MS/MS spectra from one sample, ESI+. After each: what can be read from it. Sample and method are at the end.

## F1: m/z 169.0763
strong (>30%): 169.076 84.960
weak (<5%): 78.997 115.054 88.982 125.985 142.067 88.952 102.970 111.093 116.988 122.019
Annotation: Reads as calcium adduct ion (CaC5H13N4+). Confidence 0.55. RT 300 s.

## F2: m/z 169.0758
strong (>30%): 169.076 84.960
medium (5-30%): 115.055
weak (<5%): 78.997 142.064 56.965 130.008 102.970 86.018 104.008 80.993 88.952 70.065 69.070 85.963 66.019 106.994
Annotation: Reads as calcium adduct ion (CaC5H13N4+). Confidence 0.55. RT 302 s.

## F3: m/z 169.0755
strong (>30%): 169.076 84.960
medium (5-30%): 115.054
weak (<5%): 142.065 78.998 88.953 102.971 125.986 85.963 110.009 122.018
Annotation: Reads as calcium adduct ion (CaC5H13N4+). Confidence 0.55. RT 304 s.

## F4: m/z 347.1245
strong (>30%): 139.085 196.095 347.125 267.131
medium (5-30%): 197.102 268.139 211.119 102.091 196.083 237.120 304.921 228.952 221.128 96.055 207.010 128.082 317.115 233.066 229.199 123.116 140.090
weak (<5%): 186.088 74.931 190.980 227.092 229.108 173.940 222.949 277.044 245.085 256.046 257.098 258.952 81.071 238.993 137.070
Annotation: Fragments with one fitting formula: 128.082 C5H10N3O+, 96.055 C4H6N3+. Formula: undetermined. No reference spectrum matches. RT 307 s.

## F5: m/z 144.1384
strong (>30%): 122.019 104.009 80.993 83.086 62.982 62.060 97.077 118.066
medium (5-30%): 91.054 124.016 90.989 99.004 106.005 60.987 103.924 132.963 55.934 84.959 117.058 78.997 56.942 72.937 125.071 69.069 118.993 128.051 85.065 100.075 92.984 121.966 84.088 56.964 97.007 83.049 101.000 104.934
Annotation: Ion C8H18NO+, likely [M+H]+ of C8H17NO; structure open. Much of the strong signal is not assigned to this ion. RT 307 s.

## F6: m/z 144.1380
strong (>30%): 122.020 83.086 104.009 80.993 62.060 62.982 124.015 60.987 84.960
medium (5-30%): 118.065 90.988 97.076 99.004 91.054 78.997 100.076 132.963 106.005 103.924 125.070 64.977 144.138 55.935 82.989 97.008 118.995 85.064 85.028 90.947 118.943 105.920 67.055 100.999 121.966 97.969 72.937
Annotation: Ion C8H18NO+, likely [M+H]+ of C8H17NO; structure open. Much of the strong signal is not assigned to this ion. RT 308 s.

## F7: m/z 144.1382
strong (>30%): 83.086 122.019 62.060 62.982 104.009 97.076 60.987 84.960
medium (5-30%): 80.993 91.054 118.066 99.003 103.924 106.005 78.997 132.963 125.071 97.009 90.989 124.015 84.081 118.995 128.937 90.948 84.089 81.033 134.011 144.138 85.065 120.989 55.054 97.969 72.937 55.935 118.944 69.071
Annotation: Ion C8H18NO+, likely [M+H]+ of C8H17NO; structure open. Much of the strong signal is not assigned to this ion. RT 309 s.

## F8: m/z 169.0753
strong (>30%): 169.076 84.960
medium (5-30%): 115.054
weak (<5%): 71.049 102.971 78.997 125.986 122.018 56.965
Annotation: Ion formula probably C11H9N2+. May be an in-source fragment. RT 313 s.

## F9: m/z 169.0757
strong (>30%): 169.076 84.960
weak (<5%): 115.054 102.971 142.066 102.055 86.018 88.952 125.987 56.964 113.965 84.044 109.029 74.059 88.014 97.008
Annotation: Ion formula probably C11H9N2+. May be an in-source fragment. RT 314 s.

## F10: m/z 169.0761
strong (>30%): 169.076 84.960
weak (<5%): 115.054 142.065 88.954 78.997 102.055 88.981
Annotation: Ion formula probably C11H9N2+. May be an in-source fragment. RT 316 s.

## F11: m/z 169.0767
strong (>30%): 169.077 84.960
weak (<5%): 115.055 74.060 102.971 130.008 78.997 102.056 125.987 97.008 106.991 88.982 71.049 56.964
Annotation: Ion formula probably C11H9N2+. May be an in-source fragment. RT 317 s.

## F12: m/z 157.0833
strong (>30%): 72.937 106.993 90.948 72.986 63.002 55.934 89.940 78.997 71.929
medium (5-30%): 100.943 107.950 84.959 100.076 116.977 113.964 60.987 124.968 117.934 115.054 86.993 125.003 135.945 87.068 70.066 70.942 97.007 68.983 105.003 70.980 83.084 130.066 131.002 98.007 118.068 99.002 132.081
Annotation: Formula: undetermined. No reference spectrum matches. RT 319 s.

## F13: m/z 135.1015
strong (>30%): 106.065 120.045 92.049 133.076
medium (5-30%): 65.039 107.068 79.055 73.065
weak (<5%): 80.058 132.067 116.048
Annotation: Ion C6H15O3+, likely [M+H]+ of C6H14O3; structure open. Much of the strong signal is not assigned to this ion. RT 319 s.

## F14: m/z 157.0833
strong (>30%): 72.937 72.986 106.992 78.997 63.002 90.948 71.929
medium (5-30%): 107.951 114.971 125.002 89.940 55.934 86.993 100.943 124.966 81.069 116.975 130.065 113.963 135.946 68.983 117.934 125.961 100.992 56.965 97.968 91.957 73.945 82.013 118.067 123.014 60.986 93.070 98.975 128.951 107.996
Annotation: Composition C6H14NaO3+; not identified further. This ion alone may not settle the call. Much of the strong signal is not assigned to this ion. RT 320 s.

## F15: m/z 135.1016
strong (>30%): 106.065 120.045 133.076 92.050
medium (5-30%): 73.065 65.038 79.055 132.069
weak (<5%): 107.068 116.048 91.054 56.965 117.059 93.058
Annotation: Ion C6H15O3+, likely [M+H]+ of C6H14O3; structure open. Much of the strong signal is not assigned to this ion. RT 321 s.

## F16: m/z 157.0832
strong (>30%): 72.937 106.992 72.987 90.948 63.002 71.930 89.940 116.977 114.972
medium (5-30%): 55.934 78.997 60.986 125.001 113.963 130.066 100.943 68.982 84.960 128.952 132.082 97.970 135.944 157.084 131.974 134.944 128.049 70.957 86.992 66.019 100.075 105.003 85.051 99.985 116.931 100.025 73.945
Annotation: Composition C6H14NaO3+; not identified further. This ion alone may not settle the call. Much of the strong signal is not assigned to this ion. RT 322 s.

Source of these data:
Source: Pseudomonas aurantiaca
MS platform: maXis
Study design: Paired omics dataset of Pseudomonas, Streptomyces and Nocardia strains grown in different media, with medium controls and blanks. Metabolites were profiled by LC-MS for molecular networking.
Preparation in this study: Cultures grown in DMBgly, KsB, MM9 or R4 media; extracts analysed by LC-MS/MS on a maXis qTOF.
Strain: PB-St2
Dataset: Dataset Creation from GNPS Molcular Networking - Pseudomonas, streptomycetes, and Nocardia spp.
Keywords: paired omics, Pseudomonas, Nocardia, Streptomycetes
